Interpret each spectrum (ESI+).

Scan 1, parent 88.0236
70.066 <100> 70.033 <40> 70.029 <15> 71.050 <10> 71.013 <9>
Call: No confident formula. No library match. tR 7.7 min.

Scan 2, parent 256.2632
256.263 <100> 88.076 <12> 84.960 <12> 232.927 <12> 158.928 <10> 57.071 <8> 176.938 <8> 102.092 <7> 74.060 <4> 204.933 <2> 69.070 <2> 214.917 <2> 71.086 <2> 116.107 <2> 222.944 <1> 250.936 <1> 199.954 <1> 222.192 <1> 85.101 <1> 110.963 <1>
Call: Tentatively Palmitamide, CCCCCCCCCCCCCCCC(N)=O or a related isomer (C16H33NO, [M+H]+). tR 7.7 min.

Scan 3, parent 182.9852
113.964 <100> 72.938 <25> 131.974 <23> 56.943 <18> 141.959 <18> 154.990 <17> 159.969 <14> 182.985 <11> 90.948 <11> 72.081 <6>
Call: Reads as inorganic or metal-containing ion. tR 7.6 min.

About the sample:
Mass spectrometer: Q Exactive Plus
Sample metadata: state: OK; extract: methanol/dichloromethane/ethyl acetate/acetonitrile 1:1:1:1; method: C18 reverse phase, positive mode, Q Exactive Plus; material: backyard soil; setting: city: Norman
Dataset: Universtiy of Oklahoma USA soils 2019
Repository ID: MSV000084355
